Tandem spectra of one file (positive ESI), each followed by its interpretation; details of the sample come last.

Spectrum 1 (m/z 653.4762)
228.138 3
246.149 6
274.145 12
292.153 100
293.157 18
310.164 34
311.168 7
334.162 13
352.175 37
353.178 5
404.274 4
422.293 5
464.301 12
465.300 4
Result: Likely formula C36H61NO8 ([M+NH4]+, ion C36H65N2O8+). (p = 0.72). tR 13.8 min.
Peaks:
464.301 C26H42NO6+ loss of C10H23NO2
422.293 C24H40NO5+
352.175 C18H26NO6+
310.164 C16H24NO5+
292.153 C16H22NO4+
274.145 C16H20NO3+
246.149 C15H20NO2+

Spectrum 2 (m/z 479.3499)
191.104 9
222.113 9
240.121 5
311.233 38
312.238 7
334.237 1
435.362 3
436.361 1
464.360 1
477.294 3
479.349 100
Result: Ion formula probably C30H48NaO3+. (p = 0.71). tR 13.9 min.
Peaks:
479.349 C30H48NaO3+ precursor
435.362 C29H48NaO+ loss of CO2
311.233 C20H32NaO+ loss of C10H16O2
191.104 C10H16NaO2+

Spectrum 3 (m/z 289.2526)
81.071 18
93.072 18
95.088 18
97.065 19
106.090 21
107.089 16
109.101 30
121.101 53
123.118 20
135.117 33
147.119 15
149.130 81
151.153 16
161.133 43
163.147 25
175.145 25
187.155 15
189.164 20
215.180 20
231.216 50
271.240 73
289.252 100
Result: Composition C20H33O+; not identified further. tR 14.0 min.

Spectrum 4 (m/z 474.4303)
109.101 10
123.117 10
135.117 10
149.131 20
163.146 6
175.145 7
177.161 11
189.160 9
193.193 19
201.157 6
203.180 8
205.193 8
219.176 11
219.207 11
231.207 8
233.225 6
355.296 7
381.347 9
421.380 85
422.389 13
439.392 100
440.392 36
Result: Likely formula C31H52O2 ([M+NH4]+, ion C31H56NO2+). A better scan would help confirm this. (p = 0.89). tR 14.5 min.
Peaks:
439.392 C31H51O+ loss of H2O + NH3
422.389 C31H50+•
421.380 C31H49+ loss of 2 H2O + NH3
233.225 C17H29+
203.180 C15H23+
109.101 C8H13+

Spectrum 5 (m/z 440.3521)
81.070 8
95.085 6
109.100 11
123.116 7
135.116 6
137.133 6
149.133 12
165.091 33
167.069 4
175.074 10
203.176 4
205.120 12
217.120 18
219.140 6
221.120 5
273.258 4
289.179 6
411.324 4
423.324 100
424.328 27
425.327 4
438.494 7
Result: Ion formula probably C29H46NO2+. (p = 0.59). tR 15.3 min.
Peaks:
423.324 C29H43O2+ loss of NH3
411.324 C28H43O2+ loss of CH3N
273.258 C20H33+ loss of C9H13NO2
165.091 C10H13O2+
137.133 C10H17+
109.100 C8H13+
95.085 C7H11+
81.070 C6H9+

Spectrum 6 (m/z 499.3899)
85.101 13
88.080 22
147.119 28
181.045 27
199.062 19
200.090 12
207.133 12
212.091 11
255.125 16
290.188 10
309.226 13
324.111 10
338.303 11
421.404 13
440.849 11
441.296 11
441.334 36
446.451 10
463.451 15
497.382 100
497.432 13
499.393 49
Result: Small ions: 85.101 C6H13+. tR 15.6 min.

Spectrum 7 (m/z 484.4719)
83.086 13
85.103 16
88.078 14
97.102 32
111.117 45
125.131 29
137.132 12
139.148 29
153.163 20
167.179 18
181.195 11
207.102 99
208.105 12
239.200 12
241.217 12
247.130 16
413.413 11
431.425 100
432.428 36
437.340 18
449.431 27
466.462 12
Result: Likely formula C30H58O3 ([M+NH4]+, ion C30H62NO3+). Likely class: Fatty Acyls. (p = 0.88). tR 15.9 min.
Peaks:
466.462 C30H60NO2+ loss of H2O
431.425 C30H55O+ loss of 2 H2O + NH3
413.413 C30H53+ loss of H9NO3
241.217 C15H29O2+
239.200 C15H27O2+
181.195 C13H25+
167.179 C12H23+
153.163 C11H21+
139.148 C10H19+
137.132 C10H17+
111.117 C8H15+
97.102 C7H13+
83.086 C6H11+

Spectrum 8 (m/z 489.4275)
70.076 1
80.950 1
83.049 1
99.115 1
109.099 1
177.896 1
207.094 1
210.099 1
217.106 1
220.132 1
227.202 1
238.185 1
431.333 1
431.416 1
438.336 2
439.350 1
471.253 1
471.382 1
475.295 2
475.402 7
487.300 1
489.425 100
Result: Composition C30H58NaO3+; not identified further. This ion alone may not settle the call. tR 15.9 min.

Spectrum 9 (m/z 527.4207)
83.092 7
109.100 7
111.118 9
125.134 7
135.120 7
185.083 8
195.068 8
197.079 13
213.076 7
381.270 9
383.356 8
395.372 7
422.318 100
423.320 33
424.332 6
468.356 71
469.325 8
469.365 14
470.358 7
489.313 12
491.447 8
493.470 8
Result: No annotation. tR 16.0 min.

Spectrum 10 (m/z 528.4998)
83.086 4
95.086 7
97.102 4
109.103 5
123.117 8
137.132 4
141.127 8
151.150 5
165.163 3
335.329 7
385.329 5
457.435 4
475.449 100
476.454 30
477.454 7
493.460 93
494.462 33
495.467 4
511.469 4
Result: Precursor loses H2O + NH3 to 493.460. Small ions: 95.086 C7H11+. tR 16.5 min.

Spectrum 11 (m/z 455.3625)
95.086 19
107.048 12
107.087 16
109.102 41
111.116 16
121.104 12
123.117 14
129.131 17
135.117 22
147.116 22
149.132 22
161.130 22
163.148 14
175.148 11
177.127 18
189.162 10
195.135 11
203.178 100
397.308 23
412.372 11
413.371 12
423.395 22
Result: Ion formula probably C29H47N2O2+. (p = 0.51). tR 16.5 min.
Peaks:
397.308 C27H41O2+ loss of C2H6N2
203.178 C15H23+
189.162 C14H21+
177.127 C12H17O+
175.148 C13H19+
147.116 C11H15+
111.116 C8H15+
107.087 C8H11+
95.086 C7H11+

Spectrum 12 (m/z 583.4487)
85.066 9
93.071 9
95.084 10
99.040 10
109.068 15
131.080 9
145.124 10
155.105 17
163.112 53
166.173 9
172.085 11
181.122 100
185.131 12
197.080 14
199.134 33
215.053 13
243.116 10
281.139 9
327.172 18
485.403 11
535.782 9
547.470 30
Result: Ion formula probably C36H59N2O4+. A better scan would help confirm this. (p = 0.70). tR 16.6 min.
Peaks:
485.403 C35H51N+•
327.172 C19H23N2O3+
243.116 C19H15+
199.134 C11H19O3+
197.080 C10H13O4+
185.131 C14H17+
181.122 C11H17O2+
163.112 C11H15O+

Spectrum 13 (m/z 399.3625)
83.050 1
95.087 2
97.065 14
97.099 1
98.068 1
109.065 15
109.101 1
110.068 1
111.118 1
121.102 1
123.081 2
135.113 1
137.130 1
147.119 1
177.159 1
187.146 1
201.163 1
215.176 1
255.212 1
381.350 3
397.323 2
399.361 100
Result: Likely formula C28H46O ([M+H]+, ion C28H47O+). Likely class: Steroids and steroid derivatives. (p = 0.95). tR 16.8 min.
Possible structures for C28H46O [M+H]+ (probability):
0.30 campest-4-en-3-one, CC(C)C(C)CCC(C)C1CCC2C3CCC4=CC(=O)CCC4(C)C3CCC12C
0.03 CCC(C)CCCC(C)C1CCC2C3CCC4=CC(=O)CCC4(C)C3CCC12C
0.67 something else
Peaks:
399.361 C28H47O+ precursor
381.350 C28H45+ loss of H2O
255.212 C19H27+ loss of C9H20O
201.163 C15H21+ loss of C13H26O
123.081 C8H11O+
111.118 C8H15+
109.101 C8H13+
109.065 C7H9O+
97.065 C6H9O+
83.050 C5H7O+

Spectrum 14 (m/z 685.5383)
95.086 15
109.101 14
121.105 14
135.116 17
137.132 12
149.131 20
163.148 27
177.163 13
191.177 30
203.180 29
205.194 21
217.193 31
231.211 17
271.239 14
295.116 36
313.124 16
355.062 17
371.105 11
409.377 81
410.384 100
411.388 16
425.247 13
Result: Small ions: 137.132 C10H17+, 109.101 C8H13+, 95.086 C7H11+. tR 17.0 min.

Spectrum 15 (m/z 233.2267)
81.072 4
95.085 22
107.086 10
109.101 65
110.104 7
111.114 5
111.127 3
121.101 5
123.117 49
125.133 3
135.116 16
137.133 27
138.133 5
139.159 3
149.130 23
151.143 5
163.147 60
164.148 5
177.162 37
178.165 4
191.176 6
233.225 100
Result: Composition C17H29+; not identified further. A better scan would help confirm this. (p = 0.98). tR 17.1 min.
Peaks:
233.225 C17H29+ precursor
137.133 C10H17+ loss of C7H12
125.133 C9H17+ loss of C8H12
109.101 C8H13+ loss of C9H16
107.086 C8H11+ loss of C9H18
95.085 C7H11+ loss of C10H18

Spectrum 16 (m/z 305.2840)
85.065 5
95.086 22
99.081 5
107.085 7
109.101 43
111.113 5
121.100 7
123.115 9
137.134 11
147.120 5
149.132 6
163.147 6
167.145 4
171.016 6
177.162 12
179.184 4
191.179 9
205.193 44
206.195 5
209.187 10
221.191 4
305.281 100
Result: Small ions: 109.101 C8H13+, 107.085 C8H11+, 99.081 C6H11O+, 95.086 C7H11+, 85.065 C5H9O+. tR 17.1 min.

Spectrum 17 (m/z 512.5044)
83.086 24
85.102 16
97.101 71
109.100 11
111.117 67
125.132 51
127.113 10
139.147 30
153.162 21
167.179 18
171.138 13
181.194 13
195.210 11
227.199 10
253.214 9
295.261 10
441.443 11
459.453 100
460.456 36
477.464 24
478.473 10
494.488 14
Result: Likely formula C32H62O3 ([M+NH4]+, ion C32H66NO3+). (p = 0.73). tR 17.2 min.
Peaks:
477.464 C32H61O2+ loss of H2O + NH3
459.453 C32H59O+ loss of 2 H2O + NH3
441.443 C32H57+ loss of H9NO3
253.214 C16H29O2+
195.210 C14H27+
181.194 C13H25+
171.138 C10H19O2+
167.179 C12H23+
139.147 C10H19+
127.113 C8H15O+
125.132 C9H17+
111.117 C8H15+
109.100 C8H13+
97.101 C7H13+
85.102 C6H13+
83.086 C6H11+

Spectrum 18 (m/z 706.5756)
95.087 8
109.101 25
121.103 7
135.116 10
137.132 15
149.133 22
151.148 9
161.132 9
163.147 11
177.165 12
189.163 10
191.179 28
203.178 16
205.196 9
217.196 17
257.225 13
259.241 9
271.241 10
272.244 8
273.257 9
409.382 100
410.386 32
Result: Small ions: 151.148 C11H19+, 137.132 C10H17+, 109.101 C8H13+. tR 17.9 min.

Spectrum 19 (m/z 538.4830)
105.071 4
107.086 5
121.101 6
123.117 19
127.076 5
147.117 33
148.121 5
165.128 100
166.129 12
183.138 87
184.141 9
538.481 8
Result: Ranked ion formulas (unconfirmed): C33H64NO4+ 0.83. Under C33H64NO4+: main product ions: 183.138 C11H19O2+, 165.128 C11H17O+, 147.117 C11H15+, 127.076 C7H11O2+, 107.086 C8H11+. tR 17.9 min.

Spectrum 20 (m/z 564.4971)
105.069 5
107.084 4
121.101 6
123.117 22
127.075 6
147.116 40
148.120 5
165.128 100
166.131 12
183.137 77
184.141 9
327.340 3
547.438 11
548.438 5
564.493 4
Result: Ion formula probably C35H66NO4+. (p = 0.51). tR 18.1 min.
Peaks:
564.493 C35H66NO4+ precursor
183.137 C11H19O2+
165.128 C11H17O+
147.116 C11H15+
127.075 C7H11O2+
107.084 C8H11+
105.069 C8H9+

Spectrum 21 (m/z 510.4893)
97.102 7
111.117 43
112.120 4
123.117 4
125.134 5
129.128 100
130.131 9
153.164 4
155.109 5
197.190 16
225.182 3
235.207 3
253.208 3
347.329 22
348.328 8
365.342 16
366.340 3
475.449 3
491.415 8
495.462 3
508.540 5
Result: Ion formula probably C32H64NO3+. (p = 0.80). tR 18.1 min.
Peaks:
365.342 C24H45O2+ loss of C8H19NO
197.190 C13H25O+
129.128 C8H17O+
111.117 C8H15+

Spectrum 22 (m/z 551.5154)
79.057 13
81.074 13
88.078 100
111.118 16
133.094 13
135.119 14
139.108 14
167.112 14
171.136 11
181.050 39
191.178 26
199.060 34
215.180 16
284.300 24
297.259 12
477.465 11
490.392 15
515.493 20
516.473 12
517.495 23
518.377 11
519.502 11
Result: Ion formula probably C34H67N2O3+. This ion alone may not settle the call. Some main peaks are unassigned, so the spectrum may be mixed. tR 18.1 min.

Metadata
Source given for the study: eudicotyledons
Instrument: Maxis II q-TOF
Preparation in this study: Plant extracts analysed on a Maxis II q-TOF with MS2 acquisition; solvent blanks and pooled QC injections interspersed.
Material: stem
Data set: Various plant parts
Keywords: Euphorbia, LC-MS
